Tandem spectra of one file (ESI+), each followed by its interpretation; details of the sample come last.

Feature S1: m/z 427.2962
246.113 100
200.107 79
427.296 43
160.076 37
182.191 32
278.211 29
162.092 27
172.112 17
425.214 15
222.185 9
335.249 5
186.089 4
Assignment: Ranked ion formulas (unconfirmed): C26H39N2O3+ (score 0.81, explains 89%). If right, neutral C26H38N2O3, [M+H]+. Assuming C26H39N2O3+: fragments: 335.249 C23H31N2+, 278.211 C17H28NO2+, 246.113 C14H16NO3+, 222.185 C14H24NO+, 200.107 C13H14NO+, 182.191 C12H24N+, 172.112 C12H14N+, 162.092 C10H12NO+, 160.076 C10H10NO+. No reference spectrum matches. RT = 14.0 min

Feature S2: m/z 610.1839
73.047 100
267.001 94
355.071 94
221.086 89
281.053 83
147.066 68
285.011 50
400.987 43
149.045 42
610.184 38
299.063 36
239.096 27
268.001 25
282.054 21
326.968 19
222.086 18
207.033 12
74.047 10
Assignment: Fragments with one fitting formula: 149.045 C6H5N4O+, 147.066 C7H7N4+. No formula scored well. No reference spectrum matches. RT = 21.8 min

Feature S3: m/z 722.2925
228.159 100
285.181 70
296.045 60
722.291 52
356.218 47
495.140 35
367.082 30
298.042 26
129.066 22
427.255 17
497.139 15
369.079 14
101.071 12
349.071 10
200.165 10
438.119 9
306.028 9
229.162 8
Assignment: Fragments with one fitting formula: 129.066 C5H9N2O2+, 101.071 C4H9N2O+. Ranked ion formulas (unconfirmed): C37H44N3O12+ (score 0.48, explains 94%). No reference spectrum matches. RT = 8.9 min

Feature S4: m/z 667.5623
115.086 100 C5H11N2O+
667.560 76 C39H75N2O6+ (precursor)
70.065 20 C4H8N+
352.285 16 C21H38NO3+
133.097 9 C5H13N2O2+
159.076 5 C6H11N2O3+
237.222 4 C16H29O+
97.076 3
113.070 2
Assignment: Ion formula probably C39H75N2O6+. Likely class: Carboxylic acids and derivatives. Estimated probability 0.67. RT = 17.6 min

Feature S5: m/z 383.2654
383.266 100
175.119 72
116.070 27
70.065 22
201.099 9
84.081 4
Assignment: Ranked ion formulas (unconfirmed): C19H35N4O4+ (score 0.61, explains 100%). If right, neutral C19H34N4O4, [M+H]+. Assuming C19H35N4O4+: assigned ions: 175.119 C6H15N4O2+, 116.070 C5H10NO2+, 84.081 C5H10N+, 70.065 C4H8N+. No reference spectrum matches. RT = 7.9 min

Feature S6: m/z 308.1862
136.076 100 C8H10NO+
182.082 94 C9H12NO3+
165.055 34 C9H9O3+
119.049 20 C8H7O+
193.097 17
219.989 5
Assignment: Tentatively Tyr-C8:0, CCCCCCCC(=O)NC(Cc1ccc(O)cc1)C(=O)O (C17H25NO4, [M+H]+). Likely class: Carboxylic acids and derivatives. Estimated probability 0.70. RT = 8.1 min.
Structure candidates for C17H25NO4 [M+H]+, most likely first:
Tyr-C8:0, CCCCCCCC(=O)NC(Cc1ccc(O)cc1)C(=O)O (70%)
none of these (30%)

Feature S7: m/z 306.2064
166.050 100 C8H8NO3+
306.207 53 C18H28NO3+ (precursor)
120.044 26 C7H6NO+
184.060 26
82.064 2
Assignment: Ion formula probably C18H28NO3+. Estimated probability 0.76. RT = 10.4 min

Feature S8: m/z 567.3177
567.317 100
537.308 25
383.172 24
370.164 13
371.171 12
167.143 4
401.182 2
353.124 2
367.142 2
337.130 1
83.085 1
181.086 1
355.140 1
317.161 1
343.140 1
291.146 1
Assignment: Mass differences fit CH2O to 537.308. Fragments with one fitting formula: 167.143 C11H19O+, 83.085 C6H11+. Ranked ion formulas (unconfirmed): C31H43N4O6+ (score 0.19, explains 100%). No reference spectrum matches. RT = 9.7 min

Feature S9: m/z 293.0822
275.071 100 C18H11O3+
246.091 81
191.086 75 C15H11+
218.095 35
217.088 21
256.076 21
264.101 16
91.053 11 C7H7+
Assignment: [M+H]+ of C18H12O4; a weak lead is Polyporic acid, O=C1C(O)=C(c2ccccc2)C(=O)C(O)=C1c1ccccc1 or something close to it. This scan alone may not settle the call. Estimated probability 0.51. RT = 9.2 min.
Structure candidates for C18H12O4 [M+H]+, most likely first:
Polyporic acid, O=C1C(O)=C(c2ccccc2)C(=O)C(O)=C1c1ccccc1 (30%)
O=C1OC(O)c2cccc3ccc(-c4ccc(O)cc4)c1c23 (5%)
2,3-dihydroxy-2,3-dihydrochrysene-1,4-dione, O=C1c2ccc3c(ccc4ccccc43)c2C(=O)C(O)C1O (3%)
Przewaquinone B, Cc1cccc2c3c(ccc12)-c1occ(CO)c1C(=O)C3=O (3%)
none of these (59%)

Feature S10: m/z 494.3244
353.305 100 C22H41O3+
494.323 39 C24H49NO7P+ (precursor)
476.312 16 C24H47NO6P+
95.086 9 C7H11+
98.984 6 H4O4P+
Assignment: Probably LPE 19:1, C24H48NO7P, as [M+H]+. Estimated probability 0.81. RT = 12.6 min

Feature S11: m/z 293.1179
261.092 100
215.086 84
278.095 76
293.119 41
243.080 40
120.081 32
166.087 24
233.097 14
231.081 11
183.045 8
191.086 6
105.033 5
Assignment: Mass differences fit CH4O to 261.092, C2H4O2 to 233.097. Fragments with one fitting formula: 120.081 C8H10N+. No formula scored well. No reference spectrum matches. RT = 9.7 min

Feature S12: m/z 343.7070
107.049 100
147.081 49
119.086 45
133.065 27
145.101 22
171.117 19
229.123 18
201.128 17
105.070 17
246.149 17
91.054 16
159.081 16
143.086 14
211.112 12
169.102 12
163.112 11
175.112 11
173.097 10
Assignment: Fragments with one fitting formula: 143.086 C11H11+, 119.086 C9H11+, 107.049 C7H7O+, 105.070 C8H9+, 91.054 C7H7+. No formula scored well. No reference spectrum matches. RT = 10.6 min

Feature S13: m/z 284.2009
284.202 100 C19H26NO+ (precursor)
173.084 63 C11H11NO+•
198.092 11 C13H12NO+
144.081 10 C10H10N+
105.033 7 C7H5O+
200.107 5 C13H14NO+
Assignment: [M+H]+ of C19H25NO; a weak lead is 3-methyl-2-[(E)-non-2-enyl]-1H-quinolin-4-one, CCCCCCC=CCc1[nH]c2ccccc2c(=O)c1C or something close to it. Likely class: Quinolines and derivatives. Estimated probability 0.51. RT = 14.6 min.
Structure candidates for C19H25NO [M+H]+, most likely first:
3-methyl-2-[(E)-non-2-enyl]-1H-quinolin-4-one, CCCCCCC=CCc1[nH]c2ccccc2c(=O)c1C (30%)
none of these (70%)

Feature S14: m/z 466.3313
300.196 100 C19H26NO2+
466.331 99 C30H44NO3+ (precursor)
167.143 28 C11H19O+
83.085 23 C6H11+
97.101 14 C7H13+
198.091 6 C13H12NO+
284.201 6 C19H26NO+
173.084 4
69.069 4 C5H9+
176.071 2
Assignment: Ion formula probably C30H44NO3+. Estimated probability 0.50. RT = 18.3 min

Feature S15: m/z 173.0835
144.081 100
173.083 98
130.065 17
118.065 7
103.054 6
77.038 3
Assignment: Fragments with one fitting formula: 144.081 C10H10N+, 130.065 C9H8N+, 118.065 C8H8N+, 103.054 C8H7+. No formula scored well. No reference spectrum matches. RT = 11.0 min

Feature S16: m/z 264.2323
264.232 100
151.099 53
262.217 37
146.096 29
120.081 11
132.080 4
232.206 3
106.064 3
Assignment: C17H30NO+; most likely C17H29NO as [M+H]+. No structure assigned. RT = 9.1 min

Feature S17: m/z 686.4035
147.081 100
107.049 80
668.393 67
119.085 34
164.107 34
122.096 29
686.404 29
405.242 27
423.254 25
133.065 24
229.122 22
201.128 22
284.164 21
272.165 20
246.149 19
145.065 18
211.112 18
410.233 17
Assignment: Mass differences fit H2O to 668.393. Fragments with one fitting formula: 164.107 C10H14NO+, 122.096 C8H12N+, 119.085 C9H11+, 107.049 C7H7O+. Ranked ion formulas (unconfirmed): C42H56NO7+ (score 0.26, explains 100%); C40H57NNaO7+ (score 0.10, explains 100%). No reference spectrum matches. RT = 10.9 min

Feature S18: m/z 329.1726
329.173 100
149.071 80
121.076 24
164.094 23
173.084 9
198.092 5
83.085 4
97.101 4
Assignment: Composition C18H26NaO4+; not identified further. This ion alone may not settle the call. Much of the strong signal is not assigned to this ion. RT = 12.8 min

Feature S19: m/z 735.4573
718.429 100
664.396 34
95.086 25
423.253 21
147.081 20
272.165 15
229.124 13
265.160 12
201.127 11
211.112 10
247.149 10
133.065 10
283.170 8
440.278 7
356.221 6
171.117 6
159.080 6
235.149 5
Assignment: Mass differences fit NH3 to 718.429. Fragments with one fitting formula: 171.117 C13H15+, 95.086 C7H11+. No formula scored well. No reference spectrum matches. RT = 9.7 min

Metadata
Species: Burkholderia thailandensis
Acquired on: impact II
Preparation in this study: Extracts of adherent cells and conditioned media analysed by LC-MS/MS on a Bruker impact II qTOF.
Material: bacterial culture extract
Strain: E264
Dataset: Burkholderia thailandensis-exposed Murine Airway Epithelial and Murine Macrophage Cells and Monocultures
